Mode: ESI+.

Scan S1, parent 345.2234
"345.223","1.00" [C14H29N6O4+ (precursor)]|"328.196","0.03" [C14H26N5O4+ loss of NH3]|"310.188","0.05" [C14H24N5O3+ loss of H2O + NH3]|"246.974","0.04"|"214.003","0.04"|"213.000","0.03"|"196.877","0.03"|"185.164","0.03" [C10H21N2O+ loss of C4H8N4O3]|"175.118","0.26" [C6H15N4O2+ loss of C8H14N2O2]|"171.112","0.04" [C8H15N2O2+ loss of C6H14N4O2]|"158.092","0.10" [C6H12N3O2+ loss of C8H17N3O2]|"147.112","0.04" [C6H15N2O2+ loss of C8H14N4O2]|"143.118","0.25" [C7H15N2O+]|"130.097","0.05" [C5H12N3O+]|"130.086","0.03" [C6H12NO2+]|"129.102","0.05" [C6H13N2O+]|"122.071","0.09" [C6H8N3+]|"118.086","0.04" [C5H12NO2+]|"116.070","0.14" [C5H10NO2+]|"115.086","0.05" [C5H11N2O+]|"112.087","0.08" [C5H10N3+]|"86.096","0.44" [C5H12N+]|"85.028","0.03" [C4H5O2+]|"84.081","0.10" [C5H10N+]|"84.044","0.03" [C4H6NO+]|"72.081","0.23" [C4H10N+]|"70.065","0.51" [C4H8N+]|"60.056","0.11"
Interpretation: Tentatively Gly-Ile-Arg, CCC(C)C(NC(=O)CN)C(=O)NC(CCCN=C(N)N)C(=O)O or a related isomer (C14H28N6O4, [M+H]+). Likely class: Polypeptides. Elutes at 21 s.

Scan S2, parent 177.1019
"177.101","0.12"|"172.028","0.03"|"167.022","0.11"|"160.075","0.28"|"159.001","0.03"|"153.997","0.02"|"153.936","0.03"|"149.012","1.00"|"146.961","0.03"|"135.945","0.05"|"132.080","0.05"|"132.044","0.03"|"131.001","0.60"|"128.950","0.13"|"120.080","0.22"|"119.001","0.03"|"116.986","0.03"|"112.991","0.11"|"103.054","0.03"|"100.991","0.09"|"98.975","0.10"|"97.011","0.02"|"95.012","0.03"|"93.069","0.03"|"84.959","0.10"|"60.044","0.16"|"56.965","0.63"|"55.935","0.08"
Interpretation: Tentative composition C10H13N2O+. Much of the strong signal is not assigned to this ion. Elutes at 44 s.

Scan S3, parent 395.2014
"395.197","0.18" [C16H31N2O9+ (precursor)]|"377.190","0.21" [C16H29N2O8+ loss of H2O]|"359.180","0.30" [C16H27N2O7+ loss of 2 H2O]|"341.169","0.19" [C16H25N2O6+ loss of 3 H2O]|"311.159","1.00" [C15H23N2O5+ loss of CH8O4]|"233.149","0.16" [C10H21N2O4+ loss of C6H10O5]|"152.070","0.07" [C8H10NO2+]|"136.075","0.18" [C8H10NO+]|"136.039","0.07" [C7H6NO2+]|"132.102","0.18" [C6H14NO2+]|"130.086","0.10" [C6H12NO2+]|"129.102","0.29" [C6H13N2O+]|"120.080","0.84" [C8H10N+]|"116.070","0.20" [C5H10NO2+]|"110.071","0.32"|"98.060","0.13" [C5H8NO+]|"87.055","0.06" [C3H7N2O+]|"86.096","0.61" [C5H12N+]|"86.060","0.06" [C4H8NO+]|"84.081","0.46" [C5H10N+]|"84.044","0.40" [C4H6NO+]|"74.060","0.27" [C3H8NO+]|"72.081","0.38" [C4H10N+]|"70.065","0.58" [C4H8N+]|"69.033","0.12" [C4H5O+]|"58.065","0.07" [C3H8N+]|"56.050","0.18" [C3H6N+]|"55.054","0.07" [C4H7+]
Interpretation: Likely formula C16H30N2O9 ([M+H]+, ion C16H31N2O9+). Elutes at 47 s.

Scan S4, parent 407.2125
"389.185","0.09"|"226.118","0.08" [C10H16N3O3+ loss of C6H15NO5]|"213.123","0.07" [C10H17N2O3+ loss of C6H14N2O5]|"207.097","0.14" [C7H15N2O5+]|"203.102","0.07" [C8H15N2O4+]|"201.123","0.09" [C9H17N2O3+]|"189.087","0.09" [C7H13N2O4+]|"173.128","0.23" [C8H17N2O2+]|"159.113","0.10" [C7H15N2O2+]|"155.081","0.10" [C7H11N2O2+]|"147.113","0.06" [C6H15N2O2+]|"136.075","0.07" [C8H10NO+]|"129.102","0.14" [C6H13N2O+]|"127.086","0.16" [C6H11N2O+]|"120.081","0.16" [C8H10N+]|"120.065","0.07" [C4H10NO3+]|"116.071","0.10" [C5H10NO2+]|"110.071","0.14" [C5H8N3+]|"102.055","0.08" [C4H8NO2+]|"98.060","0.09" [C5H8NO+]|"86.096","0.39" [C5H12N+]|"84.081","0.25" [C5H10N+]|"84.044","0.22" [C4H6NO+]|"74.060","0.13" [C3H8NO+]|"72.081","0.28" [C4H10N+]|"70.065","1.00" [C4H8N+]|"60.044","0.20" [C2H6NO+]|"56.050","0.11" [C3H6N+]
Interpretation: Likely formula C16H30N4O8 ([M+H]+, ion C16H31N4O8+). Likely class: Polypeptides. Elutes at 55 s.
Chance of each structure for C16H30N4O8 [M+H]+: CC(C)CC(NC(=O)C(N)CO)C(=O)NC(CO)C(=O)NC(C(=O)O)C(C)O (in silico), p=0.12 | other, p=0.88

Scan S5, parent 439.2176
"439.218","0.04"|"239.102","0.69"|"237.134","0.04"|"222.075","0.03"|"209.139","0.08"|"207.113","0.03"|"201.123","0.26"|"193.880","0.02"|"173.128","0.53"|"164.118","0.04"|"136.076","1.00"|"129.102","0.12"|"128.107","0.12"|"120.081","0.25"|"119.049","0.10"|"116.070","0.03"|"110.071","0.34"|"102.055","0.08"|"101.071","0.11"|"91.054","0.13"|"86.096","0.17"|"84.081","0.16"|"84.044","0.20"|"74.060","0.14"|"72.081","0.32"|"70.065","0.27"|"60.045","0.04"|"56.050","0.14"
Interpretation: Tentative formulas, best first: C20H31N4O7+, score 0.42. Low-mass fragments fit 173.128 C8H17N2O2+, 136.076 C8H10NO+, 129.102 C6H13N2O+, 128.107 C7H14NO+, 120.081 C8H10N+, 110.071 C5H8N3+, 102.055 C4H8NO2+, 101.071 C4H9N2O+, 91.054 C7H7+, 86.096 C5H12N+, 84.081 C5H10N+, 84.044 C4H6NO+, 74.060 C3H8NO+, 72.081 C4H10N+, 70.065 C4H8N+, 56.050 C3H6N+. Often a marker: 136.076 (tyrosine immonium), 120.081 (phenylalanine immonium), 110.071 (histidine immonium); isomers are possible. Elutes at 74 s.

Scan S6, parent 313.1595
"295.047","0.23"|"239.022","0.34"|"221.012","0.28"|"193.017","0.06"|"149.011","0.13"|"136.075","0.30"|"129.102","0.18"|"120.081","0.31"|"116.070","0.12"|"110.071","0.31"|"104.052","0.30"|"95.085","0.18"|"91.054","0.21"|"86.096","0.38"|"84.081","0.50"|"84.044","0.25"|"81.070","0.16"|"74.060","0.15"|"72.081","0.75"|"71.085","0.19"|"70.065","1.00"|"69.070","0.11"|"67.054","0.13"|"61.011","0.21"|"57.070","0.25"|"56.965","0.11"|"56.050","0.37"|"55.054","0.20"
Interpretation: Tentative formulas, best first: C11H25N2O8+, score 0.23. Low-mass fragments fit 136.075 C8H10NO+, 129.102 C6H13N2O+, 120.081 C8H10N+, 116.070 C5H10NO2+, 110.071 C5H8N3+, 95.085 C7H11+, 91.054 C7H7+, 86.096 C5H12N+, 84.081 C5H10N+, 84.044 C4H6NO+, 81.070 C6H9+, 74.060 C3H8NO+, 72.081 C4H10N+, 71.085 C5H11+, 70.065 C4H8N+, 69.070 C5H9+, 67.054 C5H7+, 57.070 C4H9+, 56.050 C3H6N+, 55.054 C4H7+. Often a marker: 136.075 (tyrosine immonium), 120.081 (phenylalanine immonium), 110.071 (histidine immonium); isomers are possible. Elutes at 83 s.

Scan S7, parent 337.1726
"319.130","0.08"|"244.993","0.04"|"229.097","0.08"|"188.071","0.08"|"169.133","0.08" [C9H17N2O+ loss of C6H9NaO4]|"147.113","0.11" [C6H15N2O2+ loss of C9H11NaO3]|"146.060","0.13" [C9H8NO+ loss of C6H18NNaO4]|"136.075","0.05" [C8H10NO+]|"130.086","0.13" [C6H12NO2+]|"129.102","0.29" [C6H13N2O+]|"120.081","0.19" [C8H10N+]|"112.087","0.04"|"110.071","0.37"|"102.055","0.05" [C4H8NO2+]|"101.071","0.05" [C4H9N2O+]|"98.024","0.04" [C4H4NO2+]|"88.039","0.32" [C3H6NO2+]|"86.096","0.53" [C5H12N+]|"84.081","0.69" [C5H10N+]|"84.044","0.41" [C4H6NO+]|"81.033","0.23" [C5H5O+]|"74.060","0.10" [C3H8NO+]|"72.081","0.34" [C4H10N+]|"70.065","1.00" [C4H8N+]|"70.029","0.09" [C3H4NO+]|"69.070","0.08" [C5H9+]|"60.045","0.09" [C2H6NO+]|"55.054","0.05" [C4H7+]
Interpretation: Tentative composition C15H26N2NaO5+. This ion alone may not settle the call. Elutes at 83 s.

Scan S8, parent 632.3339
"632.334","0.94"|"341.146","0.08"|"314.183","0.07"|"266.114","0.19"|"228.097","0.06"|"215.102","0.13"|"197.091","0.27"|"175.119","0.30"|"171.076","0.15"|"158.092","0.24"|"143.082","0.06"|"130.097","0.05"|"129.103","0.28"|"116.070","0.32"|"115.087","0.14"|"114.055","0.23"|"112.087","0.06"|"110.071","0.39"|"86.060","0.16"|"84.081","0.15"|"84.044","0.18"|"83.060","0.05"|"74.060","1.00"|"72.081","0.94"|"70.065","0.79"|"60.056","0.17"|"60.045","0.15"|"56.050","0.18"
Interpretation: Low-mass fragments fit 171.076 C7H11N2O3+, 158.092 C6H12N3O2+, 143.082 C6H11N2O2+, 129.103 C6H13N2O+, 116.070 C5H10NO2+, 115.087 C5H11N2O+, 114.055 C5H8NO2+, 112.087 C5H10N3+, 110.071 C5H8N3+, 86.060 C4H8NO+, 84.081 C5H10N+, 84.044 C4H6NO+, 74.060 C3H8NO+, 72.081 C4H10N+, 70.065 C4H8N+, 60.045 C2H6NO+, 56.050 C3H6N+. Often a marker: 110.071 (histidine immonium), 84.044 (glutamate or glutamine fragment), 70.065 (proline immonium); isomers are possible. Elutes at 118 s.

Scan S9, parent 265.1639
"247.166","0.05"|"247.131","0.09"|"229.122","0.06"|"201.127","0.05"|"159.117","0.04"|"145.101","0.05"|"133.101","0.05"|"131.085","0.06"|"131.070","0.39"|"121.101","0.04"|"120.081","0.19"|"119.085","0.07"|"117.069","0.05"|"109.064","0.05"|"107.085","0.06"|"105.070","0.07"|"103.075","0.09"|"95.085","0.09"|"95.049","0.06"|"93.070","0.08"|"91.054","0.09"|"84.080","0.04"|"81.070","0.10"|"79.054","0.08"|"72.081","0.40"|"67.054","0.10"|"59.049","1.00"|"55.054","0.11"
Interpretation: Low-mass fragments fit 131.070 C6H11O3+, 120.081 C8H10N+, 107.085 C8H11+, 103.075 C5H11O2+, 79.054 C6H7+, 72.081 C4H10N+, 67.054 C5H7+, 59.049 C3H7O+, 55.054 C4H7+. Often a marker: 120.081 (phenylalanine immonium); isomers are possible. Elutes at 144 s.

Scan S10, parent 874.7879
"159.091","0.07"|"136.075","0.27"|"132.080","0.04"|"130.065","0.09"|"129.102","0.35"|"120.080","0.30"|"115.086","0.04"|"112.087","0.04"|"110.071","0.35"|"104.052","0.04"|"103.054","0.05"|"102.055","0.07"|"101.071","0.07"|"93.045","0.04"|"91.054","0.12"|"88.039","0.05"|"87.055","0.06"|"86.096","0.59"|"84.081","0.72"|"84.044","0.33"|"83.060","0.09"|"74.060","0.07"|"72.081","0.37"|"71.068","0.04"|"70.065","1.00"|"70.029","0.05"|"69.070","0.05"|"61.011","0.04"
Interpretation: Low-mass fragments fit 159.091 C10H11N2+, 136.075 C8H10NO+, 130.065 C9H8N+, 129.102 C6H13N2O+, 120.080 C8H10N+, 110.071 C5H8N3+, 103.054 C8H7+, 102.055 C4H8NO2+, 101.071 C4H9N2O+, 91.054 C7H7+, 87.055 C3H7N2O+, 86.096 C5H12N+, 84.081 C5H10N+, 84.044 C4H6NO+, 83.060 C4H7N2+, 74.060 C3H8NO+, 72.081 C4H10N+, 70.065 C4H8N+, 69.070 C5H9+. Often a marker: 136.075 (tyrosine immonium), 120.080 (phenylalanine immonium), 110.071 (histidine immonium); isomers are possible. Elutes at 149 s.

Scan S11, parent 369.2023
"369.202","0.56" [C21H30NaO4+ (precursor)]|"351.252","0.88"|"309.130","0.38"|"277.215","0.97" [C18H29O2+ loss of C3HNaO2]|"259.205","0.30" [C18H27O+ loss of C3H3NaO3]|"161.132","0.25" [C12H17+]|"151.111","0.45" [C10H15O+]|"147.116","0.27" [C11H15+]|"145.101","0.30" [C11H13+]|"135.116","0.28" [C10H15+]|"133.101","0.31" [C10H13+]|"121.101","0.33" [C9H13+]|"119.085","0.33" [C9H11+]|"109.101","0.48" [C8H13+]|"107.085","0.60" [C8H11+]|"105.070","0.40" [C8H9+]|"99.080","0.33" [C6H11O+]|"95.085","0.58" [C7H11+]|"93.070","0.84" [C7H9+]|"91.054","0.46" [C7H7+]|"85.028","0.66" [C4H5O2+]|"83.085","0.27" [C6H11+]|"81.070","0.90" [C6H9+]|"79.054","0.72" [C6H7+]|"71.085","0.60" [C5H11+]|"69.070","0.37" [C5H9+]|"67.054","1.00" [C5H7+]|"55.054","0.46" [C4H7+]
Interpretation: Tentative composition C21H30NaO4+. Elutes at 163 s.

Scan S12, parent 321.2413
"321.241","1.00" [C20H33O3+ (precursor)]|"303.230","0.06"|"289.180","0.04"|"265.179","0.10" [C16H25O3+ loss of C4H8]|"179.143","0.44" [C12H19O+ loss of C8H14O2]|"137.095","0.03" [C9H13O+ loss of C11H20O2]|"135.080","0.05" [C9H11O+ loss of C11H22O2]|"133.101","0.03" [C10H13+ loss of C10H20O3]|"131.085","0.03" [C10H11+ loss of C10H22O3]|"123.080","0.34" [C8H11O+ loss of C12H22O2]|"121.101","0.05" [C9H13+]|"119.085","0.05" [C9H11+]|"111.080","0.03" [C7H11O+]|"109.101","0.05" [C8H13+]|"109.065","0.14" [C7H9O+]|"107.085","0.07" [C8H11+]|"105.070","0.04" [C8H9+]|"95.085","0.12" [C7H11+]|"93.070","0.06" [C7H9+]|"91.054","0.04" [C7H7+]|"83.085","0.03" [C6H11+]|"81.070","0.11" [C6H9+]|"79.054","0.06" [C6H7+]|"71.085","0.03" [C5H11+]|"69.070","0.06" [C5H9+]|"67.054","0.07" [C5H7+]|"57.070","0.03" [C4H9+]|"55.054","0.07" [C4H7+]
Interpretation: A weak lead: FA 20:4;O, C20H32O3, [M+H]+. Elutes at 180 s.

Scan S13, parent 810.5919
"184.073","1.00"|"146.981","0.02"|"125.000","0.23"|"104.107","0.02"|"98.984","0.04"|"86.096","0.35" [C5H12N+]|"71.073","0.05"|"60.081","0.07" [C3H10N+]|"59.049","0.07" [C3H7O+]
Interpretation: Tentative composition C44H86NNaO8P+. This ion alone may not settle the call. Elutes at 267 s.

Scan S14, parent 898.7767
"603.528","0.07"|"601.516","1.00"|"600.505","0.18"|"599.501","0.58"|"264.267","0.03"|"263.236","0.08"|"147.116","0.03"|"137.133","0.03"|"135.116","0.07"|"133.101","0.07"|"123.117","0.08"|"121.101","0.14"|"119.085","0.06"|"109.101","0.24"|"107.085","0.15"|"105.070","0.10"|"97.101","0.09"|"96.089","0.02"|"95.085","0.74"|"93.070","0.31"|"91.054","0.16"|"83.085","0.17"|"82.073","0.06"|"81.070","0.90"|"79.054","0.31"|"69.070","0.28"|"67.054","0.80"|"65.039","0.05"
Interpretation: Tentative composition C57H102NO6+. Elutes at 324 s.

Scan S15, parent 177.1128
"177.114","1.00" [C9H13N4+ (precursor)]|"160.087","0.14" [C9H10N3+ loss of NH3]|"150.102","0.12" [C8H12N3+ loss of HCN]|"149.082","0.03" [C7H9N4+ loss of C2H4]|"137.094","0.22" [C7H11N3+•]|"136.087","0.29" [C7H10N3+ loss of C2H3N]|"136.048","0.36"|"135.091","0.09" [C8H11N2+ loss of CH2N2]|"135.066","0.03" [C6H7N4+ loss of C3H6]|"134.071","0.10" [C7H8N3+ loss of C2H5N]|"133.076","0.03" [C8H9N2+ loss of CH4N2]|"132.079","0.03"|"123.091","0.03" [C7H11N2+ loss of C2H2N2]|"122.071","0.11" [C6H8N3+ loss of C3H5N]|"121.076","0.03" [C7H9N2+ loss of C2H4N2]|"119.060","0.04" [C7H7N2+ loss of C2H6N2]|"110.071","0.04" [C5H8N3+ loss of C4H5N]|"109.076","0.16" [C6H9N2+ loss of C3H4N2]|"107.060","0.03" [C6H7N2+ loss of C3H6N2]|"96.068","0.04"|"95.060","0.20" [C5H7N2+ loss of C4H6N2]|"94.065","0.04" [C6H8N+ loss of C3H5N3]|"93.045","0.03" [C5H5N2+ loss of C4H8N2]|"83.060","0.04" [C4H7N2+ loss of C5H6N2]|"68.049","0.04" [C4H6N+ loss of C5H7N3]|"60.045","0.03"|"56.050","0.03" [C3H6N+ loss of C6H7N3]|"54.034","0.05" [C3H4N+ loss of C6H9N3]
Interpretation: Composition C9H13N4+; not identified further. Elutes at 332 s.

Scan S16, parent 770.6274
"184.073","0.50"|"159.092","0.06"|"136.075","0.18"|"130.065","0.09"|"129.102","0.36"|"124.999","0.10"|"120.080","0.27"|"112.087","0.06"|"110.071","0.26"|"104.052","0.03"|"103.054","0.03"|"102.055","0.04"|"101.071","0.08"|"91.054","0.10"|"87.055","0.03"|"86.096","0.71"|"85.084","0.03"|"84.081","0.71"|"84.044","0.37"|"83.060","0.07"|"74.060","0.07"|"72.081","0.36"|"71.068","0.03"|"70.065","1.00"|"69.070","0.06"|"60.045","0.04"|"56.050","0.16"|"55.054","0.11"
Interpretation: Low-mass fragments fit 159.092 C10H11N2+, 136.075 C8H10NO+, 130.065 C9H8N+, 129.102 C6H13N2O+, 120.080 C8H10N+, 112.087 C5H10N3+, 110.071 C5H8N3+, 101.071 C4H9N2O+, 91.054 C7H7+, 86.096 C5H12N+, 84.081 C5H10N+, 84.044 C4H6NO+, 83.060 C4H7N2+, 74.060 C3H8NO+, 72.081 C4H10N+, 70.065 C4H8N+, 69.070 C5H9+, 56.050 C3H6N+, 55.054 C4H7+. Often a marker: 136.075 (tyrosine immonium), 120.080 (phenylalanine immonium), 110.071 (histidine immonium); isomers are possible. Elutes at 344 s.

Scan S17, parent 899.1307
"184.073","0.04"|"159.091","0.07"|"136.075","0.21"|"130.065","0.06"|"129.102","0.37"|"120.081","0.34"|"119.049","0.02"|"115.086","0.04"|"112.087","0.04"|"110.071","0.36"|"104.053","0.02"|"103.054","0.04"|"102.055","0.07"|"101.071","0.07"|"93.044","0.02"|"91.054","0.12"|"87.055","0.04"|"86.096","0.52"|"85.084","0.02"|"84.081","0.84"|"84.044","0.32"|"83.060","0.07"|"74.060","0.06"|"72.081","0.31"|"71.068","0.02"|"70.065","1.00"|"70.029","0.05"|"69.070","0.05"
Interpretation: Low-mass fragments fit 159.091 C10H11N2+, 136.075 C8H10NO+, 130.065 C9H8N+, 129.102 C6H13N2O+, 120.081 C8H10N+, 110.071 C5H8N3+, 102.055 C4H8NO2+, 101.071 C4H9N2O+, 91.054 C7H7+, 86.096 C5H12N+, 84.081 C5H10N+, 84.044 C4H6NO+, 83.060 C4H7N2+, 74.060 C3H8NO+, 72.081 C4H10N+, 70.065 C4H8N+, 69.070 C5H9+. Often a marker: 136.075 (tyrosine immonium), 120.081 (phenylalanine immonium), 110.071 (histidine immonium); isomers are possible. Elutes at 346 s.

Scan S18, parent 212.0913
"212.089","0.86" [C10H14NO4+ (precursor)]|"195.077","0.71"|"194.976","0.48"|"194.118","0.36"|"194.094","0.56"|"194.078","1.00"|"170.960","0.34"|"166.098","0.37"|"166.086","0.61" [C9H12NO2+ loss of CH2O2]|"152.070","0.77" [C8H10NO2+ loss of C2H4O2]|"148.075","0.43" [C9H10NO+ loss of CH2O2 + H2O]|"147.944","0.43"|"129.934","0.50"|"126.965","0.47"|"125.071","0.79"|"124.076","0.41" [C7H10NO+ loss of C3H4O3]|"114.066","0.44"|"111.044","0.73" [C6H7O2+ loss of C4H7NO2]|"110.060","0.78" [C6H8NO+ loss of C4H6O3]|"98.060","0.56" [C5H8NO+ loss of C5H6O3]|"95.049","0.35" [C6H7O+ loss of C4H7NO3]|"88.952","0.99"|"84.044","0.30" [C4H6NO+ loss of C6H8O3]|"83.049","0.46" [C5H7O+ loss of C5H7NO3]|"82.065","0.31" [C5H8N+ loss of C5H6O4]|"70.065","0.75" [C4H8N+ loss of C6H6O4]|"69.034","0.33" [C4H5O+ loss of C6H9NO3]|"67.054","0.31" [C5H7+ loss of C5H7NO4]
Interpretation: Tentative composition C10H14NO4+. Elutes at 349 s.
Chance of each structure for C10H13NO4 [M+H]+: Farinomalein, CC(C)C1=CC(=O)N(CCC(=O)O)C1=O, p=0.15 | other, p=0.85

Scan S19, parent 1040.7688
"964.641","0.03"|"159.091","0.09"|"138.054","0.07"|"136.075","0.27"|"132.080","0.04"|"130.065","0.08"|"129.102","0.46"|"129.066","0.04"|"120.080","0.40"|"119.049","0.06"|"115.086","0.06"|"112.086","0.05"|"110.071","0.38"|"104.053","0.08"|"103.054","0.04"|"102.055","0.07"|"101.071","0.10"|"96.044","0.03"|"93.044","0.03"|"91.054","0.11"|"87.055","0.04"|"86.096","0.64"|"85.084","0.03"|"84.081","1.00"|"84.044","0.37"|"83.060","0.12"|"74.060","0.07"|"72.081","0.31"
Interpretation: Low-mass fragments fit 159.091 C10H11N2+, 138.054 C7H8NO2+, 136.075 C8H10NO+, 130.065 C9H8N+, 129.102 C6H13N2O+, 120.080 C8H10N+, 115.086 C5H11N2O+, 112.086 C5H10N3+, 110.071 C5H8N3+, 102.055 C4H8NO2+, 101.071 C4H9N2O+, 91.054 C7H7+, 86.096 C5H12N+, 84.081 C5H10N+, 84.044 C4H6NO+, 83.060 C4H7N2+, 74.060 C3H8NO+, 72.081 C4H10N+. Often a marker: 136.075 (tyrosine immonium), 120.080 (phenylalanine immonium), 110.071 (histidine immonium); isomers are possible. Elutes at 350 s.

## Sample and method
Source: Mus musculus
MS platform: Q Exactive
Sample metadata: health: uninfected; material: stomach tissue; method: C8 reverse phase, positive ESI, Q Exactive Plus, ddMS2; time: 12 days; stomach position: right
Study: Mice GIMap Stomach Positive
MassIVE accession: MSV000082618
